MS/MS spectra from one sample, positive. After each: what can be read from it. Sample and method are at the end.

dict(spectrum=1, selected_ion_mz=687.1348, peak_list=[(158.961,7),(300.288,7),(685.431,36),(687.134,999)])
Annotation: Reads as inorganic or metal-containing ion. This scan alone may not settle the call. (p = 0.75). It comes off at 11.6 min.

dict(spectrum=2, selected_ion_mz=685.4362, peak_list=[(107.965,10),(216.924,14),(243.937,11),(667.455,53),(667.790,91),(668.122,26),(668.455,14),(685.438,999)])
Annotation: Best ion formula, uncertain: C42H63NaO4P+. This ion alone may not settle the call. It comes off at 11.4 min.

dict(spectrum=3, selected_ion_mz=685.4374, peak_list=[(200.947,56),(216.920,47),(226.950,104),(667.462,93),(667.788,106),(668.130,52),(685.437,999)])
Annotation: Best ion formula, uncertain: C42H63NaO4P+. This ion alone may not settle the call. It comes off at 11.6 min.

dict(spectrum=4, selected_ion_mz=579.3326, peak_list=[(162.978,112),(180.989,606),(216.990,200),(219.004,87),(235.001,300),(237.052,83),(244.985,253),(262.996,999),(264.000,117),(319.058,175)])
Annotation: Ion C28H52O10P+, likely [M+H]+ of C28H51O10P; structure open. This scan alone may not settle the call. (p = 0.79). It comes off at 8.3 min.
Peak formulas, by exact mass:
- 244.985 C8H6O7P+
- 237.052 C8H14O6P+
- 219.004 C7H8O6P+
- 216.990 C7H6O6P+
- 180.989 C4H6O6P+
- 162.978 C4H4O5P+
Structure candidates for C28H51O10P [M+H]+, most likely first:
- CCCCOC(=O)CC(C(=O)OCCCC)P(=O)(OCCCC)C(CC(=O)OCCCC)C(=O)OCCCC (in silico), p=13%
- not listed, p=87%

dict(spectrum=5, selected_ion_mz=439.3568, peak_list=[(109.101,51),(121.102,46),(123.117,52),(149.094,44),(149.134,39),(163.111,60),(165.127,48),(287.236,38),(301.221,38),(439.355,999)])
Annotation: Ion C30H47O2+, likely [M+H]+ of C30H46O2; structure open. (p = 0.78). It comes off at 9.1 min.
Peak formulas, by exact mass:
- 439.355 C30H47O2+ (precursor)
- 287.236 C20H31O+ (loss of C10H16O)
- 165.127 C11H17O+
- 163.111 C11H15O+
- 149.134 C11H17+
- 123.117 C9H15+
- 121.102 C9H13+
- 109.101 C8H13+
Structure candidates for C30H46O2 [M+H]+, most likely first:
- Olean-12-ene-3,11-dione, CC1(C)CCC2(C)CCC3(C)C(=CC(=O)C4C5(C)CCC(=O)C(C)(C)C5CCC43C)C2C1, p=6%
- CC1(C)CCC2(C)C(=O)C=C3C(C)(CCC4C3(C)CCC3C(C)(C)C(=O)CCC34C)C2C1, p=5%
- CC1=CCC2(C)CCC3(C)C(=CC(=O)C4C5(C)CCC(O)C(C)(C)C5CCC43C)C2C1C, p=3%
- not listed, p=86%

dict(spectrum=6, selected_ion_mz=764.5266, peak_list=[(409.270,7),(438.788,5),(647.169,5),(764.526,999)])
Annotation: Best ion formula, uncertain: C43H75NO8P+. This scan alone may not settle the call. It comes off at 11.2 min.

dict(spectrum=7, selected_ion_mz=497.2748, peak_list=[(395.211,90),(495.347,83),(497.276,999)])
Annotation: Best ion formula, uncertain: C28H42NaO4S+. This scan alone may not settle the call. It comes off at 7.8 min.

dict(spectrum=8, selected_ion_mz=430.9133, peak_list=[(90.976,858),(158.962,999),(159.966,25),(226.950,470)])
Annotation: Reads as inorganic or metal-containing ion. (p = 0.80). It comes off at 12.1 min.

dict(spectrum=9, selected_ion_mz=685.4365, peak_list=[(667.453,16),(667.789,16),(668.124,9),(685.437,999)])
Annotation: Best ion formula, uncertain: C42H63NaO4P+. This ion alone may not settle the call. It comes off at 11.5 min.

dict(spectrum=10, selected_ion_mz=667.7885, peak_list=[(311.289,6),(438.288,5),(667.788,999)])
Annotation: Reads as inorganic or metal-containing ion. This scan alone may not settle the call. (p = 0.77). It comes off at 11.3 min.

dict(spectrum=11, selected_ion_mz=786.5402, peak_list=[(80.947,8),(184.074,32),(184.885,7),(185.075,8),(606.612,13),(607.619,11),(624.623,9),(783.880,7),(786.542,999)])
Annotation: Best ion formula, uncertain: C44H78NNaO7P+. This ion alone may not settle the call. It comes off at 9.6 min.

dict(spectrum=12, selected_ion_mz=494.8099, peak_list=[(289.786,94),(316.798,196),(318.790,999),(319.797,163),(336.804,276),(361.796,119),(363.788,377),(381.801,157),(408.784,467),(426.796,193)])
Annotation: Reads as inorganic or metal-containing ion. (p = 0.80). It comes off at 11.0 min.

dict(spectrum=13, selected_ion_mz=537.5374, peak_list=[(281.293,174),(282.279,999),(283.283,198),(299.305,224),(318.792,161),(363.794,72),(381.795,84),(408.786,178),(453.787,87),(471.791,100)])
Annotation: [M+H]+ of C34H68N2O2; a weak lead is N-[2-(hexadecanoylamino)ethyl]hexadecanamide, CCCCCCCCCCCCCCCC(=O)NCCNC(=O)CCCCCCCCCCCCCCC or something close to it. Class: Fatty Acyls. (p = 0.66). It comes off at 11.4 min.
Peak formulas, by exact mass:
- 299.305 C18H39N2O+
- 282.279 C18H36NO+
- 281.293 C18H37N2+
Structure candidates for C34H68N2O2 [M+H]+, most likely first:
- N-[2-(hexadecanoylamino)ethyl]hexadecanamide, CCCCCCCCCCCCCCCC(=O)NCCNC(=O)CCCCCCCCCCCCCCC, p=66%
- not listed, p=34%

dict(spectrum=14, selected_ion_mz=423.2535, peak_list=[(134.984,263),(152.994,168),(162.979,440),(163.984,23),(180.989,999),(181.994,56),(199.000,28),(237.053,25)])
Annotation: [M+H]+ of C20H39O7P; best candidate, uncertain: dibutyl 2-dibutoxyphosphorylbutanedioate, CCCCOC(=O)CC(C(=O)OCCCC)P(=O)(OCCCC)OCCCC. This scan alone may not settle the call. (p = 0.58). It comes off at 7.5 min.
Peak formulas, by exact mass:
- 180.989 C4H6O6P+
- 162.979 C4H4O5P+
- 152.994 C3H6O5P+
- 134.984 C3H4O4P+
Structure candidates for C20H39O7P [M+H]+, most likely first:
- dibutyl 2-dibutoxyphosphorylbutanedioate, CCCCOC(=O)CC(C(=O)OCCCC)P(=O)(OCCCC)OCCCC, p=58%
- not listed, p=42%

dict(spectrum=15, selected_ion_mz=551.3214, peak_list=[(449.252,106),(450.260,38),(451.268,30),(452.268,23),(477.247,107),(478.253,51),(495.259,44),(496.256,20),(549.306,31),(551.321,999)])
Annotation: Losses from the precursor: C4H8 to 495.259. No confident formula. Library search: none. It comes off at 8.5 min.

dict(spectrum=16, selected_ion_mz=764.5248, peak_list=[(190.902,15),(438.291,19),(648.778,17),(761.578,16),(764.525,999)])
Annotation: Best ion formula, uncertain: C43H75NO8P+. This scan alone may not settle the call. It comes off at 11.0 min.

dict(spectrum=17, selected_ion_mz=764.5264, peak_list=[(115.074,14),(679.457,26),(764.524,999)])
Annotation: Best ion formula, uncertain: C43H75NO8P+. It comes off at 11.1 min.

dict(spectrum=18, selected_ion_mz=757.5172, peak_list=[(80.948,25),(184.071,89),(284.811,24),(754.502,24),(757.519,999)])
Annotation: Tentatively the lipid PS O-34:5 (C40H70NO9P, [M+NH4]+). (p = 0.53). It comes off at 9.4 min.

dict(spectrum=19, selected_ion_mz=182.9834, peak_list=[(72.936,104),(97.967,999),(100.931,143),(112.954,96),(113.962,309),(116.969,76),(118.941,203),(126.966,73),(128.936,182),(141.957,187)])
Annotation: Reads as inorganic or metal-containing ion. (p = 0.80). It comes off at 12.3 min.

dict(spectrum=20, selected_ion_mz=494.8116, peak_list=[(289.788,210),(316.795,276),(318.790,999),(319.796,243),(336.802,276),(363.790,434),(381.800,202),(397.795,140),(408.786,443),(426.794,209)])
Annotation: Reads as inorganic or metal-containing ion. (p = 0.80). It comes off at 10.5 min.

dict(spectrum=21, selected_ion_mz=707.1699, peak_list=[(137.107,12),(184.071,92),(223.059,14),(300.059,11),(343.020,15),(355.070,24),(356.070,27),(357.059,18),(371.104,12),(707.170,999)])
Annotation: Reads as siloxane background ion. This scan alone may not settle the call. (p = 0.93). It comes off at 9.6 min.

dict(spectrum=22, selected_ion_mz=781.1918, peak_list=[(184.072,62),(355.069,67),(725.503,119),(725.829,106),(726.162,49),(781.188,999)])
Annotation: Reads as siloxane background ion. This scan alone may not settle the call. (p = 0.93). It comes off at 10.1 min.

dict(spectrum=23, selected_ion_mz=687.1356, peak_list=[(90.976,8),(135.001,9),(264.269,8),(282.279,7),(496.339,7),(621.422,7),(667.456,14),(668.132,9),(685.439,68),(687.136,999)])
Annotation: Reads as inorganic or metal-containing ion. This scan alone may not settle the call. (p = 0.62). It comes off at 11.6 min.

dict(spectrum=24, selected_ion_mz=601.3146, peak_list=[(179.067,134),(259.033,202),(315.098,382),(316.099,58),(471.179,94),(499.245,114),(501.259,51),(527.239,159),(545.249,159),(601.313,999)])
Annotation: Ion C28H51NaO10P+, likely [M+Na]+ of C28H51O10P; structure open. This scan alone may not settle the call. (p = 0.78). It comes off at 8.2 min.
Peak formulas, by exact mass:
- 601.313 C28H51NaO10P+ (precursor)
- 545.249 C24H43NaO10P+ (loss of C4H8)
- 527.239 C24H41NaO9P+ (loss of C4H10O)
- 471.179 C20H33NaO9P+ (loss of C8H18O)
- 179.067 C8H12NaO3+

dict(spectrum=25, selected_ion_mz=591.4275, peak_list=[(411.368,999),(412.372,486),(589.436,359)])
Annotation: Ion C35H59O7+, likely [M+H]+ of C35H58O7; structure open. It comes off at 8.0 min.

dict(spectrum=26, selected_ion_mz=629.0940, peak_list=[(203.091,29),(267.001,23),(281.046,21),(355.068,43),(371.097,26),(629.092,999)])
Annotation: Reads as siloxane background ion. This scan alone may not settle the call. (p = 0.93). It comes off at 10.7 min.

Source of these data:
Sample origin: Homo sapiens
Mass spectrometer: maXis
Treatment: after probiotic supplement
Clinical group: pregnant
Method: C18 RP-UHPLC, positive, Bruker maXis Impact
Material: vaginal swab
Title: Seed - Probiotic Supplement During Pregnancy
